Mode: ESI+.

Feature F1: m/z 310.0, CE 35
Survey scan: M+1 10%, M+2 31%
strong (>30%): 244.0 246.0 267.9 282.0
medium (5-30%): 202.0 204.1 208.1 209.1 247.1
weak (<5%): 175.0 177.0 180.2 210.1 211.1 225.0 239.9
Reads as inorganic or metal-containing ion. A better scan would help confirm this. (p = 0.78). Retention 56.7 min.

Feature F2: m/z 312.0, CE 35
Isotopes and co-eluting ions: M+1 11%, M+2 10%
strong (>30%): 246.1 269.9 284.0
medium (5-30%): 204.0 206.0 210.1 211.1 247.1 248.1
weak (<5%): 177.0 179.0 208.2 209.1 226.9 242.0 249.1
Reads as inorganic or metal-containing ion. A better scan would help confirm this. (p = 0.78). Retention 56.7 min.

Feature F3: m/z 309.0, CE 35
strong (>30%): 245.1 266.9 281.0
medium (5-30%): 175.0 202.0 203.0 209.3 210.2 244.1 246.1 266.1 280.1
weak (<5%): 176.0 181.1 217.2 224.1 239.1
Reads as siloxane background ion. A better scan would help confirm this. (p = 0.93). Retention 56.7 min.

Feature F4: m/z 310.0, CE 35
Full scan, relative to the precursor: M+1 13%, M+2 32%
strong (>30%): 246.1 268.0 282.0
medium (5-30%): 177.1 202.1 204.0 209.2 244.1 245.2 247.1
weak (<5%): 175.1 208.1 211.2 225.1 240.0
Reads as inorganic or metal-containing ion. A better scan would help confirm this. (p = 0.78). Retention 56.7 min.

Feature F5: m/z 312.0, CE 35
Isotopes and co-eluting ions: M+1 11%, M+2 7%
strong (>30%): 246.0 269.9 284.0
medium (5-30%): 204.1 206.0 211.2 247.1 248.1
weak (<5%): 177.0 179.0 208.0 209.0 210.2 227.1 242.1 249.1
Reads as inorganic or metal-containing ion. A better scan would help confirm this. (p = 0.78). Retention 56.7 min.

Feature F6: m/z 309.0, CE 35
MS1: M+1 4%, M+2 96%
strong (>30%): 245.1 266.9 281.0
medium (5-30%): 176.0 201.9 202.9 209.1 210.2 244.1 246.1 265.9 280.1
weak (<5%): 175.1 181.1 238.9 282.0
Reads as siloxane background ion. A better scan would help confirm this. (p = 0.93). Retention 56.7 min.

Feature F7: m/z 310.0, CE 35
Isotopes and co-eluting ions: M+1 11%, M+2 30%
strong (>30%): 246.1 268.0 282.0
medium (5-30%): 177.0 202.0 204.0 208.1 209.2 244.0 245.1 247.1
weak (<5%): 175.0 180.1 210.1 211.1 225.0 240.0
Reads as inorganic or metal-containing ion. A better scan would help confirm this. (p = 0.78). Retention 56.7 min.

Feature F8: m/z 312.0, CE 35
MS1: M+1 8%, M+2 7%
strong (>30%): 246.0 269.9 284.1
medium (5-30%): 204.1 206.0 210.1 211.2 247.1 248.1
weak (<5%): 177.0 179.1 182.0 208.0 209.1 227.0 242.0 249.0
Reads as inorganic or metal-containing ion. A better scan would help confirm this. (p = 0.78). Retention 56.7 min.

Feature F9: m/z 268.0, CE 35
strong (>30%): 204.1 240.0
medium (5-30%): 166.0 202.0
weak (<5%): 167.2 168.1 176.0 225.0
Reads as inorganic or metal-containing ion. A better scan would help confirm this. (p = 0.78). Retention 56.8 min.

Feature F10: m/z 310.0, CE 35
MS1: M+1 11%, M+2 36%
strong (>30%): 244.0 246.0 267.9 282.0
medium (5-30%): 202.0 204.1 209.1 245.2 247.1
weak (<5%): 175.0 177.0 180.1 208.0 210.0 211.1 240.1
Reads as inorganic or metal-containing ion. A better scan would help confirm this. (p = 0.78). Retention 56.8 min.

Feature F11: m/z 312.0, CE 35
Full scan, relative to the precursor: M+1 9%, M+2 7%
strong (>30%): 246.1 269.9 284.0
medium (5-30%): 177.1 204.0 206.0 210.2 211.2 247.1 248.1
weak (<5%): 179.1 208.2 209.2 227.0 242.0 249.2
Reads as inorganic or metal-containing ion. A better scan would help confirm this. (p = 0.78). Retention 56.8 min.

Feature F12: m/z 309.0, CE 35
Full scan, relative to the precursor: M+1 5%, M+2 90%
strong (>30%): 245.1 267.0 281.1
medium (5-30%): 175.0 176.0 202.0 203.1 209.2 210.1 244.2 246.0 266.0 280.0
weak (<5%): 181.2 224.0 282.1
Reads as siloxane background ion. (p = 0.95). Retention 56.8 min.

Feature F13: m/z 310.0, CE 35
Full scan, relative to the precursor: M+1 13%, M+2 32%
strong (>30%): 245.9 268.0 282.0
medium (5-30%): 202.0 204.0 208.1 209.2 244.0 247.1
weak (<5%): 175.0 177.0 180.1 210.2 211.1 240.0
Reads as inorganic or metal-containing ion. A better scan would help confirm this. (p = 0.78). Retention 56.8 min.

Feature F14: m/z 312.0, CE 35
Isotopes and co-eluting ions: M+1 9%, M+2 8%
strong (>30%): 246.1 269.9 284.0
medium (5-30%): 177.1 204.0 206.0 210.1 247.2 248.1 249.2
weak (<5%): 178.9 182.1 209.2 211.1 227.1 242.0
Reads as inorganic or metal-containing ion. A better scan would help confirm this. (p = 0.78). Retention 56.8 min.

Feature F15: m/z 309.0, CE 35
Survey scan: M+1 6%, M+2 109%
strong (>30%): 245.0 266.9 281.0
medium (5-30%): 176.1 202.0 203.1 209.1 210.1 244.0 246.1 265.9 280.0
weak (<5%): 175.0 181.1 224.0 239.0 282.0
Reads as siloxane background ion. A better scan would help confirm this. (p = 0.93). Retention 56.8 min.

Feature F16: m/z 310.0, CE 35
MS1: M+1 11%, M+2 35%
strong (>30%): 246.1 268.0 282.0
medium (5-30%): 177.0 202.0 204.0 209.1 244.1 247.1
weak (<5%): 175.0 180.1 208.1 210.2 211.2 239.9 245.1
Reads as inorganic or metal-containing ion. A better scan would help confirm this. (p = 0.78). Retention 56.8 min.

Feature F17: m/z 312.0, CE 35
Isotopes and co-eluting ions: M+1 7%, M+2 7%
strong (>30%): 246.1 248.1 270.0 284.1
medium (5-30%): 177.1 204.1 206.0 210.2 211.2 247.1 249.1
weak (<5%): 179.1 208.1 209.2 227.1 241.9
Reads as metal adduct ion. A better scan would help confirm this. (p = 0.69). Retention 56.8 min.

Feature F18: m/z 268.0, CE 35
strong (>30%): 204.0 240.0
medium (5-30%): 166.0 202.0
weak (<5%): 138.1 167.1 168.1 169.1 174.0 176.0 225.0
Reads as inorganic or metal-containing ion. A better scan would help confirm this. (p = 0.78). Retention 56.8 min.

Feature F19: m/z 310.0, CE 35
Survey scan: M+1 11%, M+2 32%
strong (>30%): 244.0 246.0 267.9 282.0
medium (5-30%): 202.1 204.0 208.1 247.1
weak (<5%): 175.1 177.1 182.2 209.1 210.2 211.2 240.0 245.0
Reads as inorganic or metal-containing ion. A better scan would help confirm this. (p = 0.78). Retention 56.8 min.

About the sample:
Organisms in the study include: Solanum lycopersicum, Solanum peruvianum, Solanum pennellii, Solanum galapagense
Instrument: LTQ-FT (Thermo Fisher Scientific)
Sample: tissue: fruit; cultivar: LA0372; organism: Solanum peruvianum
Title: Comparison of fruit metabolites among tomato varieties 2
